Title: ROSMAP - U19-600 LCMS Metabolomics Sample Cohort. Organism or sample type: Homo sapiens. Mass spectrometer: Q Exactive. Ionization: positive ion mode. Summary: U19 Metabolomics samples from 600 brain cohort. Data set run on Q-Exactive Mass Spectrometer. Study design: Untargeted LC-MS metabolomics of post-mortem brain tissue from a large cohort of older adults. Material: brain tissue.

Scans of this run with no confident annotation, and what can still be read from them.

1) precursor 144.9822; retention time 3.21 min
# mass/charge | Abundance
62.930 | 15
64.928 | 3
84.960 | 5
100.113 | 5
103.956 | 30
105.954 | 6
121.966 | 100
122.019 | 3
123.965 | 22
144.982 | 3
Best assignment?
Likely inorganic or metal-containing ion. (p = 0.80)

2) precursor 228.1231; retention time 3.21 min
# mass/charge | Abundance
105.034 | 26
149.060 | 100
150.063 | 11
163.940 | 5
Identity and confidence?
[M+NH4]+ of C11H14O4, probably 2-(2-Hydroxyethoxy)ethyl benzoate, O=C(OCCOCCO)c1ccccc1. Likely class: Benzene and substituted derivatives. (p = 0.82).
Peak assignments: 105.034 C7H5O+ benzoyl | 149.060 C9H9O2+ (piece *CCOC(=O)c1ccccc1)
Ranked candidates for C11H14O4 [M+NH4]+: 0.82 2-(2-Hydroxyethoxy)ethyl benzoate, O=C(OCCOCCO)c1ccccc1 | 0.18 something else

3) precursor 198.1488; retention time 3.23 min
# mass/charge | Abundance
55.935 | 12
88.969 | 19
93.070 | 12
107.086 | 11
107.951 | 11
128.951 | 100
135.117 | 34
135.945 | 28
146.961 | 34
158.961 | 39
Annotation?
Best ion formula, uncertain: C11H20NO2+. A better scan would help confirm this. Much of the strong signal is not assigned to this ion.

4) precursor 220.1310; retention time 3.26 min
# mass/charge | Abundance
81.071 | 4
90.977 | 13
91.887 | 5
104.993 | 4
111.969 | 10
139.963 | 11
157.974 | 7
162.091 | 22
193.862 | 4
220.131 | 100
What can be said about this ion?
Likely inorganic or metal-containing ion. A better scan would help confirm this. (p = 0.78)

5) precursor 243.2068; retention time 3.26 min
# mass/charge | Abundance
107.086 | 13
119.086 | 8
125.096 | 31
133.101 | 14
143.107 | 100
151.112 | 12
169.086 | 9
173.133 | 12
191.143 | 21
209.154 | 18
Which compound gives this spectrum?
Best ion formula, uncertain: C13H27N2O2+. This spectrum alone may not be enough to confirm it. (p = 0.59).
Peak assignments: 107.086 C8H11+ loss of C5H16N2O2 | 119.086 C9H11+ loss of C4H16N2O2 | 125.096 C8H13O+ loss of C5H14N2O | 133.101 C10H13+ loss of C3H14N2O2 | 143.107 C8H15O2+ loss of C5H12N2 | 151.112 C10H15O+ loss of C3H12N2O
Ranked candidates for C13H26N2O2 [M+H]+: 0.13 N-[4-(butanoylamino)butyl]-3-methylbutanamide, CCCC(=O)NCCCCNC(=O)CC(C)C | 0.87 something else

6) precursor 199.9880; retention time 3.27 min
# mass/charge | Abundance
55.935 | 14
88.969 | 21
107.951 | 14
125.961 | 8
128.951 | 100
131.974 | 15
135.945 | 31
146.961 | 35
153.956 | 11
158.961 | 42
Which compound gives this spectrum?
Likely inorganic or metal-containing ion. (p = 0.80)

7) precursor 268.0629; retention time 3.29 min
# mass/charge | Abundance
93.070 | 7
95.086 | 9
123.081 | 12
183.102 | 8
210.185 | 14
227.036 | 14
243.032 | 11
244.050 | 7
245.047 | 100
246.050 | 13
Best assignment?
Fragments with one fitting formula: 123.081 C8H11O+, 95.086 C7H11+, 93.070 C7H9+.

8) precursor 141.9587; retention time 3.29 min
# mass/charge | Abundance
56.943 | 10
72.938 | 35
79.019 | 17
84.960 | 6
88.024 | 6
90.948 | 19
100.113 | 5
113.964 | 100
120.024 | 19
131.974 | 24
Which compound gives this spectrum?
Likely inorganic or metal-containing ion. (p = 0.80)

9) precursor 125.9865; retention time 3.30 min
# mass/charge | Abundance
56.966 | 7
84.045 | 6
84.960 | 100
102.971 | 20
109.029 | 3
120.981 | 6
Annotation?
Probably not a sample metabolite as such: calcium adduct ion, CaC3H4NO2+. (p = 0.65)

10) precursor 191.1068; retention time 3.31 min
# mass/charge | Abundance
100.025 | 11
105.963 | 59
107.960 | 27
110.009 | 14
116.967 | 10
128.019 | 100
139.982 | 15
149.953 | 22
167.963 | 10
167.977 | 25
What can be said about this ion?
Best ion formula, uncertain: C12H15O2+. A better scan would help confirm this. Much of the strong signal is not assigned to this ion.

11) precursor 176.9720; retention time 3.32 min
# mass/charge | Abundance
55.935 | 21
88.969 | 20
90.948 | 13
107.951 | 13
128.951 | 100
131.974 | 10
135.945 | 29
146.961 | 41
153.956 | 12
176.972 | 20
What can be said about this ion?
Likely inorganic or metal-containing ion. (p = 0.80)

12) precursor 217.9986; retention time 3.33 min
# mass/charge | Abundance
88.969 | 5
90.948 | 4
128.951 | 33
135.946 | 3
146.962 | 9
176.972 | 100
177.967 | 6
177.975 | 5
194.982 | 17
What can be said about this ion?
Likely inorganic or metal-containing ion. (p = 0.80)

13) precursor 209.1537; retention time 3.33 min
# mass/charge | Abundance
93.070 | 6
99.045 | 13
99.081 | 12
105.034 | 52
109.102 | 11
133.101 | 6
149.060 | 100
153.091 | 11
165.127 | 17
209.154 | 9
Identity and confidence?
Likely formula C13H20O2 ([M+H]+, ion C13H21O2+). (p = 0.89).
Peak assignments: 93.070 C7H9+ loss of C6H12O2 | 99.045 C5H7O2+ loss of C8H14 | 99.081 C6H11O+ loss of C7H10O | 105.034 C7H5O+ loss of C6H16O | 109.102 C8H13+ loss of C5H8O2 | 133.101 C10H13+ loss of C3H8O2 | 153.091 C9H13O2+ loss of C4H8 | 165.127 C11H17O+ loss of C2H4O | 209.154 C13H21O2+ precursor

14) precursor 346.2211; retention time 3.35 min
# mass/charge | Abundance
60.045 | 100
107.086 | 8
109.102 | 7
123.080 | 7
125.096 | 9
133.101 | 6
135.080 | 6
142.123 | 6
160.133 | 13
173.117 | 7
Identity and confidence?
Fragments with one fitting formula: 173.117 C9H17O3+, 160.133 C8H18NO2+, 142.123 C8H16NO+, 135.080 C9H11O+, 133.101 C10H13+, 125.096 C8H13O+, 123.080 C8H11O+, 109.102 C8H13+, 107.086 C8H11+.

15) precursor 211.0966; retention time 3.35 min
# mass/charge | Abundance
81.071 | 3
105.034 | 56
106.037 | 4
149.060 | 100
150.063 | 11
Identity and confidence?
[M+H]+ of C11H14O4, probably 2-(2-Hydroxyethoxy)ethyl benzoate, O=C(OCCOCCO)c1ccccc1. Likely class: Benzene and substituted derivatives. (p = 0.75).
Peak assignments: 105.034 C7H5O+ benzoyl | 149.060 C9H9O2+ (piece *CCOC(=O)c1ccccc1)
Ranked candidates for C11H14O4 [M+H]+: 0.75 2-(2-Hydroxyethoxy)ethyl benzoate, O=C(OCCOCCO)c1ccccc1 | 0.25 something else
